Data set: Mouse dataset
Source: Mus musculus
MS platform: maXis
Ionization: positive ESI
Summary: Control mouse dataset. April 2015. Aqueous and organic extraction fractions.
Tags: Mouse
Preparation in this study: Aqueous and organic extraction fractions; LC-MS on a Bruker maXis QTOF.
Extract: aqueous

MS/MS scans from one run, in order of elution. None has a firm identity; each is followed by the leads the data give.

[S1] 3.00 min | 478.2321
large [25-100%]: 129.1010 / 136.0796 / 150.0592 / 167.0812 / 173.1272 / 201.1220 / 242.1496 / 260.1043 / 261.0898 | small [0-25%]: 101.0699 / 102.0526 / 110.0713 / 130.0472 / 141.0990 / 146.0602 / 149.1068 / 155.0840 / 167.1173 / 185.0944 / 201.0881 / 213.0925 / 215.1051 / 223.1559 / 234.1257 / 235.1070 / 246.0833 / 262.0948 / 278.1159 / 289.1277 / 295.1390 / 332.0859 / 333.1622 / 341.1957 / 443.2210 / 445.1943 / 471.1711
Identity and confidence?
Low-mass fragments fit 155.0840 C12H11+, 149.1068 C9H13N2+, 101.0699 C4H9N2O+. No formula scored well. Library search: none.

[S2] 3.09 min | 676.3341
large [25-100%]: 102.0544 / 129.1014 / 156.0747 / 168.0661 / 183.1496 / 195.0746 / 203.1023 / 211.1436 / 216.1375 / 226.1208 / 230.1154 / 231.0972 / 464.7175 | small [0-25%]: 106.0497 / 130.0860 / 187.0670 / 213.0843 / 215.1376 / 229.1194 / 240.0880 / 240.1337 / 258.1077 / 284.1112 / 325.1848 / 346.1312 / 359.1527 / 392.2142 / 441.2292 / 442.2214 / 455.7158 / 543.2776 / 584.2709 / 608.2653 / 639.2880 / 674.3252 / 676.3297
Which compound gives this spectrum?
Low-mass fragments fit 130.0860 C6H12NO2+, 106.0497 C3H8NO3+, 102.0544 C4H8NO2+. No formula scored well. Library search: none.

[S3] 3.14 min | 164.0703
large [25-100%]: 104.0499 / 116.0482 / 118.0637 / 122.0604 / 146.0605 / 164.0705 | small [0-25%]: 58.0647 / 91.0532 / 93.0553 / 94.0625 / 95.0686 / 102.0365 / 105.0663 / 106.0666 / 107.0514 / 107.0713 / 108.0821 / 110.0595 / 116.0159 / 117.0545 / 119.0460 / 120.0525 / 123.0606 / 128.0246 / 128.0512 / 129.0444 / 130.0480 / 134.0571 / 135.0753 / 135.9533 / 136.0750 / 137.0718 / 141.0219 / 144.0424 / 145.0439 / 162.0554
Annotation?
Losses from the precursor: CO to 136.0750, C2H2O to 122.0604, CH2O2 to 118.0637, C2H4O2 to 104.0499. Ion formula probably C9H10NO2+. This spectrum alone may not be enough to confirm it.

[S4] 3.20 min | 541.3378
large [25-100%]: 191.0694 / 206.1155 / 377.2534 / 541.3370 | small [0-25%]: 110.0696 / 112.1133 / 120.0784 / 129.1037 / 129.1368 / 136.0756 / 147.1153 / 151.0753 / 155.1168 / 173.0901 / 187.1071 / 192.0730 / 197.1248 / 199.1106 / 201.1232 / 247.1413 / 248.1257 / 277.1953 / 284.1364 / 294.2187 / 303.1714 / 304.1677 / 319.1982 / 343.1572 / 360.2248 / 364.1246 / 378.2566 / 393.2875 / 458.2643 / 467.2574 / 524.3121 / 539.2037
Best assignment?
Low-mass fragments fit 147.1153 C11H15+, 136.0756 C8H10NO+. No formula scored well. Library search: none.

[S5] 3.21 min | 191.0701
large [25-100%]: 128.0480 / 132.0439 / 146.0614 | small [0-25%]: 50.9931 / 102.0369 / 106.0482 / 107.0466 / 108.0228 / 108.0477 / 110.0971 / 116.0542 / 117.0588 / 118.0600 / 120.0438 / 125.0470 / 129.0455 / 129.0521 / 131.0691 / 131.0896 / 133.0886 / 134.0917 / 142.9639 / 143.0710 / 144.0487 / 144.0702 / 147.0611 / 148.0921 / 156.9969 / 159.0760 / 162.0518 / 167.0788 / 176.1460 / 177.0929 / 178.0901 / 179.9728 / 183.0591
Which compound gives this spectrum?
Ion formula probably C11H11O3+. Some main peaks are unassigned, so the spectrum may be mixed.

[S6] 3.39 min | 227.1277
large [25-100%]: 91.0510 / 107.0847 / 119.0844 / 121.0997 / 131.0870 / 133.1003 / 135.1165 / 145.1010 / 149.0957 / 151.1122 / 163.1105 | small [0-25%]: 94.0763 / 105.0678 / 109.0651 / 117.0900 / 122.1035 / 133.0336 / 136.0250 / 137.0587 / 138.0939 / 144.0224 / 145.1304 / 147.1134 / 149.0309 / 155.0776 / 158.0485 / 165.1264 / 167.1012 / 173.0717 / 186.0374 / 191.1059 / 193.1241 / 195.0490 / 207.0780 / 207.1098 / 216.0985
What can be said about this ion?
Losses from the precursor: 2 H2O to 191.1059, CH2O2 + H2O to 163.1105. Fragment formulas: 163.1105 C11H15O+, 145.1010 C11H13+. Ion formula C12H19O4+; adduct and structure open.

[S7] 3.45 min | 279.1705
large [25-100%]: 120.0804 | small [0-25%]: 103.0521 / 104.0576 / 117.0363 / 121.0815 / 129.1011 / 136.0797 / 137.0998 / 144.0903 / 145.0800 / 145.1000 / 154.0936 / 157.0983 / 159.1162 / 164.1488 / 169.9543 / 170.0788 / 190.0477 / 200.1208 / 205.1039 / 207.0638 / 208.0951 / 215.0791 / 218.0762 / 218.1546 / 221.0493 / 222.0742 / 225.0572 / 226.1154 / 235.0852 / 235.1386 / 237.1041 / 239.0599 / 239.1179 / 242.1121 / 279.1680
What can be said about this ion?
Assigned ions: 208.0951 C11H14NO3+, 120.0804 C8H10N+. Tentatively Phenylalanylisoleucine, CCC(C)C(NC(=O)C(N)Cc1ccccc1)C(=O)O or a related isomer (C15H22N2O3, [M+H]+). Class: Carboxylic acids and derivatives. (p = 0.56).
Ranked candidates for C15H22N2O3 [M+H]+: H-Phe-Leu-OH, CC(C)CC(NC(=O)C(N)Cc1ccccc1)C(=O)O, p=0.07 | Phenylalanylisoleucine, CCC(C)C(NC(=O)C(N)Cc1ccccc1)C(=O)O, p=0.03 | not listed, p=0.90

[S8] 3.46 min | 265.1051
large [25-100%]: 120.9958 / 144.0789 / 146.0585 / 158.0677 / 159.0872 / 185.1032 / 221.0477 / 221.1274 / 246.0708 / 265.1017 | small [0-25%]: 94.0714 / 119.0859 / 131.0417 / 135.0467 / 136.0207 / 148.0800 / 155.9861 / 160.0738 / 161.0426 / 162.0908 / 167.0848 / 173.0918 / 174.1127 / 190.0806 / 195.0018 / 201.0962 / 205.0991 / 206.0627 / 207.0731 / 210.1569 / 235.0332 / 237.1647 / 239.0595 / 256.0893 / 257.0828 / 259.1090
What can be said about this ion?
Ion formula C12H18NaO5+; adduct and structure open. Another ion of the same compound would help confirm this. Some main peaks are unassigned, so the spectrum may be mixed.

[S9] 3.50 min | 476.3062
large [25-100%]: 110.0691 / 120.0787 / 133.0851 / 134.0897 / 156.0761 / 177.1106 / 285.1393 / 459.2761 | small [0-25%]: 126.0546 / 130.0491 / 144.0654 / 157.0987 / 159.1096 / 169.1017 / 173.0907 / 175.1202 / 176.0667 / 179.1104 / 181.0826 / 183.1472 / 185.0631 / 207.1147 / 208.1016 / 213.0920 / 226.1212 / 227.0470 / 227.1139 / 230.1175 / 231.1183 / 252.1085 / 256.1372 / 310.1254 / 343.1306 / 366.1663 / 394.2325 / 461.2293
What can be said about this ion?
Low-mass fragments fit 173.0907 C7H13N2O3+, 144.0654 C6H10NO3+, 130.0491 C5H8NO3+, 126.0546 C6H8NO2+. No formula scored well. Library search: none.

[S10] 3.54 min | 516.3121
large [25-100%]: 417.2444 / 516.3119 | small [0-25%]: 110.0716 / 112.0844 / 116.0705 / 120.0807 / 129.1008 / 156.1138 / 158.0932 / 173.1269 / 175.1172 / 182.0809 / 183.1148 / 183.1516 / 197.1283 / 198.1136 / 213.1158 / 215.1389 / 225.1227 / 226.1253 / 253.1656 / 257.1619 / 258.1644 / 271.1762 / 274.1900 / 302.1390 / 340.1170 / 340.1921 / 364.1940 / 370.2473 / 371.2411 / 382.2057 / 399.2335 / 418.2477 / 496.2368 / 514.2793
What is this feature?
Assigned ions: 417.2444 C17H33N6O6+, 399.2335 C17H31N6O5+, 253.1656 C12H21N4O2+, 225.1227 C11H17N2O3+. C22H42N7O7+; most likely C22H41N7O7 as [M+H]+. No structure assigned. (p = 0.84)

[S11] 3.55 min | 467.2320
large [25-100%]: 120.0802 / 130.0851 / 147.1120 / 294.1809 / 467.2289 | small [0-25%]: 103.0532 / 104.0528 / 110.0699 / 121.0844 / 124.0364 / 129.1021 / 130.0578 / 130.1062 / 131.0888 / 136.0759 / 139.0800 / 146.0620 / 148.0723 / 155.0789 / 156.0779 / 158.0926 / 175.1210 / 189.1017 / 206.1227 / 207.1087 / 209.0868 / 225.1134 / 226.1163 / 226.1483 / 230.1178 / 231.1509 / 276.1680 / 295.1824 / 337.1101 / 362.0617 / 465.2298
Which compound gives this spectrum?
Low-mass fragments fit 147.1120 C6H15N2O2+, 136.0759 C8H10NO+, 129.1021 C6H13N2O+, 120.0802 C8H10N+, 110.0699 C5H8N3+, 103.0532 C8H7+. Possible markers: 120.0802 (phenylalanine immonium), 110.0699 (histidine immonium). No formula scored well. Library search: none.

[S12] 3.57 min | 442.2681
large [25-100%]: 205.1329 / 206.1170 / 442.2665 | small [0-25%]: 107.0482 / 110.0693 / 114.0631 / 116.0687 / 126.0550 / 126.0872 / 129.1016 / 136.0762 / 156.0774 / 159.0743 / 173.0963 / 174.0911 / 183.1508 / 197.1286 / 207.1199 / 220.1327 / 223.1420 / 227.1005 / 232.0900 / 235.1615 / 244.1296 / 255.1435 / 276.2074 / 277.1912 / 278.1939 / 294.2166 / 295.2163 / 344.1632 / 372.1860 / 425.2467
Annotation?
Fragment formulas: 206.1170 C12H16NO2+, 205.1329 C12H17N2O+, 107.0482 C7H7O+. C25H36N3O4+; most likely C25H35N3O4 as [M+H]+. No structure assigned. Class: Phenols. (p = 0.83).
Ranked candidates for C25H35N3O4 [M+H]+: NCCCCN(CCCNC(=O)CCc1ccc(O)cc1)C(=O)CCc1ccc(O)cc1 (in silico), p=0.11 | O=C(CCc1ccc(O)cc1)NCCCCNCCCNC(=O)CCc1ccc(O)cc1 (in silico), p=0.05 | not listed, p=0.84

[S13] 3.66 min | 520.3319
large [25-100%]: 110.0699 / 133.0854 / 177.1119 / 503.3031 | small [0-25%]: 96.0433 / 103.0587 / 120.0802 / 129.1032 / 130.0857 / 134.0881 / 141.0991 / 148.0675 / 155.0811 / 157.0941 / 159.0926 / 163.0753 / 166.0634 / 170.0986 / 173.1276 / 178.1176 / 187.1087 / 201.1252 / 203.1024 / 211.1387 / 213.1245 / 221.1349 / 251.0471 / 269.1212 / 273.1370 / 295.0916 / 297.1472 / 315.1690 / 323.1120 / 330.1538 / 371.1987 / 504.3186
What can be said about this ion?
Losses from the precursor: NH3 to 503.3031. Low-mass fragments fit 120.0802 C8H10N+, 110.0699 C5H8N3+. Possible markers: 120.0802 (phenylalanine immonium), 110.0699 (histidine immonium). No formula scored well. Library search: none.

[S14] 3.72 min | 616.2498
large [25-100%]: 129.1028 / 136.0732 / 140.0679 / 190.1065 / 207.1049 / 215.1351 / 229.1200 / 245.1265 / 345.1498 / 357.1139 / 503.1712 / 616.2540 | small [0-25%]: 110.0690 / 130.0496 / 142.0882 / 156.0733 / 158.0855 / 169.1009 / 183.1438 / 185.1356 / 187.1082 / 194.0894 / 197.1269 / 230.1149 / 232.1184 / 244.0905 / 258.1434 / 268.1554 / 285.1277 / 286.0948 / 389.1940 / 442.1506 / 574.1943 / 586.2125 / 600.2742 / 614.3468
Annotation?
Low-mass fragments fit 169.1009 C13H13+, 130.0496 C5H8NO3+. No formula scored well. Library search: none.

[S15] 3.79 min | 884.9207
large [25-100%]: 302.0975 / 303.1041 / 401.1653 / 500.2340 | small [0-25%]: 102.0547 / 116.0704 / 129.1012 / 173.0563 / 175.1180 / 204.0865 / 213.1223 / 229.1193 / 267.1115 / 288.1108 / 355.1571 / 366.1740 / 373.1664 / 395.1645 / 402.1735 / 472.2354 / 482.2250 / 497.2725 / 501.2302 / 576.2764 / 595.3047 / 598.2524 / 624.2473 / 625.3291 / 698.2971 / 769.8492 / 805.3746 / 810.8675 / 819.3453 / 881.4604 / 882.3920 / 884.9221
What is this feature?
Low-mass fragments fit 116.0704 C5H10NO2+, 102.0547 C4H8NO2+. No formula scored well. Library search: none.

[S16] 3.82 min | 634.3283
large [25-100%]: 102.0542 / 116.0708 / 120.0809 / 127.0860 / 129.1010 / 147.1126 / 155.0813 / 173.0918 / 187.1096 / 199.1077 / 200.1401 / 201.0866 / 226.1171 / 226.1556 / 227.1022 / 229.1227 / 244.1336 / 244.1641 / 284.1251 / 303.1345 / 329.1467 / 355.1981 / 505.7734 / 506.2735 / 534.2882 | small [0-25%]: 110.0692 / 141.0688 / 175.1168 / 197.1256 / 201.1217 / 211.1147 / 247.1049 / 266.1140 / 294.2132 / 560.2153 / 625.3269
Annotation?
Low-mass fragments fit 141.0688 C11H9+, 120.0809 C8H10N+, 116.0708 C5H10NO2+, 102.0542 C4H8NO2+. Possible markers: 120.0809 (phenylalanine immonium). No formula scored well. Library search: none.
